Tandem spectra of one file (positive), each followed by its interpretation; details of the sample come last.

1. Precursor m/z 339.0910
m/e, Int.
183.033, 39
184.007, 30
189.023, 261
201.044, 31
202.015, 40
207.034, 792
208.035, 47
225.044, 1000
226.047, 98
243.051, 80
Likely siloxane background ion. Confidence 0.95. Eluted at 3.9 min.

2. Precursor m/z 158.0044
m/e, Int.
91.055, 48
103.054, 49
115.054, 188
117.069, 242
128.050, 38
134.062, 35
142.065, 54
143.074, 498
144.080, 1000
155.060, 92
No confident formula. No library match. Eluted at 1.2 min.

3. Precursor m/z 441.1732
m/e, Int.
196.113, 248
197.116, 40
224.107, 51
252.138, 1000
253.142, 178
No confident formula. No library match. Eluted at 5.0 min.

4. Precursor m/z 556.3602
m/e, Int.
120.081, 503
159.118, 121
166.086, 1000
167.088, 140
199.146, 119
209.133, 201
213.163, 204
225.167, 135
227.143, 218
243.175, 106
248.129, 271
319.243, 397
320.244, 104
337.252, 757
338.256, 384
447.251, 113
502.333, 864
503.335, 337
Fragments with one fitting formula: 120.081 C8H10N+. Possible markers: 120.081 (phenylalanine immonium). No confident formula. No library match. Eluted at 5.5 min.

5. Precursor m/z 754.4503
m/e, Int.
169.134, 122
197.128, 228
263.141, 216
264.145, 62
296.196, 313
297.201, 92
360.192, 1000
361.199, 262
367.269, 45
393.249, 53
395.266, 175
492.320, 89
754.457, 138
C39H60N7O8+; most likely C39H59N7O8 as [M+H]+. No structure assigned. Class: Polypeptides. Confidence 0.88. Eluted at 3.9 min.
Peak formulas, by exact mass: 169.134: C9H17N2O+; 197.128: C10H17N2O2+; 263.141: C17H17N3+•; 296.196: C15H26N3O3+; 361.199: C17H25N6O3+; 395.266: C20H35N4O4+; 754.457: C39H60N7O8+ precursor
Ranked candidates for C39H59N7O8 [M+H]+: CC(C)C(N)C(=O)N1CCCC1C(=O)NC(C(=O)NC(C(=O)N1CCCC1C(=O)N1CCCC1C(=O)NC(Cc1ccccc1)C(=O)O)C(C)C)C(C)C (in silico) (12%); other (88%)

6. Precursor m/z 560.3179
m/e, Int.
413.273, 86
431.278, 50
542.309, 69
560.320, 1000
Composition C29H47NNaO8+; not identified further. Class: Steroids and steroid derivatives. Another ion of the same compound would help confirm this. Confidence 0.96. Eluted at 4.7 min.
Peak formulas, by exact mass: 542.309: C29H45NNaO7+ (loss of H2O); 560.320: C29H47NNaO8+ precursor

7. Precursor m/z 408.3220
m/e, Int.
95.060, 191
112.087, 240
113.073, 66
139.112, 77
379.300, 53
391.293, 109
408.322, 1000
C23H42N3O3+; most likely C23H41N3O3 as [M+H]+. No structure assigned. Class: Fatty Acyls. Confidence 0.81. Eluted at 4.2 min.
Peak formulas, by exact mass: 95.060: C5H7N2+; 112.087: C5H10N3+; 139.112: C9H15O+; 408.322: C23H42N3O3+ precursor
Ranked candidates for C23H41N3O3 [M+H]+: O=C(O)CCCCCCCCCCCCCCCCC(=O)NCCc1cnc[nH]1 (in silico) (11%); CCCCCCCCCCCCCCCCC(=O)NC(Cc1ncc[nH]1)C(=O)O (9%); 2-(heptadecanoylamino)-3-(1H-imidazol-5-yl)propanoic acid, CCCCCCCCCCCCCCCCC(=O)NC(Cc1cnc[nH]1)C(=O)O (in silico) (3%); other (77%)

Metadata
Source: Homo sapiens
Mass spectrometer: impact
Treatment: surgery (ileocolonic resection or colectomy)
Material: feces
Clinical group: Crohn's disease
Title: SEED Grants - IBD Fecal
